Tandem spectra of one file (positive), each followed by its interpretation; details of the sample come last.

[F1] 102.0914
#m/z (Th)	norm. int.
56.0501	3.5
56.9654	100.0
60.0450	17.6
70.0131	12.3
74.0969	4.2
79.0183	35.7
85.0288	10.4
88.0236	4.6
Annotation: Tentative composition C5H12NO+. This ion alone may not settle the call. Much of the strong signal is not assigned to this ion. RT 4.2 min.

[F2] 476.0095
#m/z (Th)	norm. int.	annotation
56.9654	75.8
88.9372	15.7
97.9677	16.9
98.9756	95.0	H3O4S+
102.9526	12.0
116.9859	20.6
185.9892	24.5
202.0205	49.3
234.0014	26.7
244.0309	23.6
252.0029	12.9	C3H10NO10S+
260.0257	75.5	C6H14NO6S2+
278.0363	100.0	C6H16NO7S2+
396.0544	23.8	C12H23KNO7S2+
Annotation: Tentatively Glucoraphanin, C[S+]([O-])CCCCC(=NOS(=O)(=O)O)SC1OC(CO)C(O)C(O)C1O or a related isomer (C12H23NO10S3, [M+K]+). RT 4.2 min.
Ranked candidates for C12H23NO10S3 [M+K]+: Glucoraphanin, C[S+]([O-])CCCCC(=NOS(=O)(=O)O)SC1OC(CO)C(O)C(O)C1O: 14% | other: 86%

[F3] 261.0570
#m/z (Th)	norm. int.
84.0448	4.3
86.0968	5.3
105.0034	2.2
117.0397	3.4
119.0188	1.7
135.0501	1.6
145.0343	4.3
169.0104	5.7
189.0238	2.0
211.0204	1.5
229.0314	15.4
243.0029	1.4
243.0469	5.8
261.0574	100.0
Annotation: Neutral losses: H2O to 243.0469, CH4O to 229.0314. RT 4.2 min.

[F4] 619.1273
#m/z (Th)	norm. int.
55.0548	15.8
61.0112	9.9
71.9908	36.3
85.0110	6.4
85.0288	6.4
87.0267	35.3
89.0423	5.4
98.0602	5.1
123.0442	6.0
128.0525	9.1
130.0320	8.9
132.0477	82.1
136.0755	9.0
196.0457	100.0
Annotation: Low-mass fragments fit 123.0442 C7H7O2+, 98.0602 C5H8NO+, 85.0288 C4H5O2+, 55.0548 C4H7+. RT 4.2 min.

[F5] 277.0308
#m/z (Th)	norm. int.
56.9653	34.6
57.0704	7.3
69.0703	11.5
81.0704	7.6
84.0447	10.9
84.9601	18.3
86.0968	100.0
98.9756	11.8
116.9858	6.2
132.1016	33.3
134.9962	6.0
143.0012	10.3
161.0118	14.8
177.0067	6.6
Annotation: Probably not a sample metabolite as such: calcium adduct ion, CaC4H15NO10+. RT 4.2 min.

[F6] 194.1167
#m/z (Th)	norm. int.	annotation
58.0657	20.0	C3H8N+
107.0493	61.7	C7H7O+
135.0439	100.0	C8H7O2+
194.1172	81.5	C11H16NO2+ precursor
Annotation: Tentatively (4-carboxyphenyl)methyl-trimethylazanium, C[N+](C)(C)Cc1ccc(C(=O)O)cc1 or a related isomer (C11H16NO2, [M]+). RT 4.2 min.
Ranked candidates for C11H16NO2 [M]+: (4-carboxyphenyl)methyl-trimethylazanium, C[N+](C)(C)Cc1ccc(C(=O)O)cc1: 49% | (3-carboxyphenyl)methyl-trimethylazanium, C[N+](C)(C)Cc1cccc(C(=O)O)c1: 6% | other: 45%

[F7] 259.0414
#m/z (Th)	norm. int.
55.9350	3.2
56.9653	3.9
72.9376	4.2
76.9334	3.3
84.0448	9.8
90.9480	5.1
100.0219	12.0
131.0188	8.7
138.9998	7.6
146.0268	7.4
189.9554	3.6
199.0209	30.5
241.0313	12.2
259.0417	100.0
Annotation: Ion C8H12NaO8+, likely [M+Na]+ of C8H12O8; structure open. RT 4.2 min.

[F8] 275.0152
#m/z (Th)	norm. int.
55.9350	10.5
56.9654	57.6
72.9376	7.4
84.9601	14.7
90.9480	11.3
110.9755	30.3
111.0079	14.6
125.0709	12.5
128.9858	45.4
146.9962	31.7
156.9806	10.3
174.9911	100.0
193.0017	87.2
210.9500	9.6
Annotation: Probably not a sample metabolite as such: calcium adduct ion, CaC4H13NO10+. RT 4.2 min.

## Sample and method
Organism: Arabidopsis thaliana
Mass spectrometer: Q Exactive
Setting: far-red enriched light
Genotype: wild type (Col)
Treatment: wounding
Method: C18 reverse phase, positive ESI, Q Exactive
Extract: methanol-water (1:1)
Time: 1 h after wounding
Material: leaves
Dataset: Athaliana WT mutant 0-6h positive mode
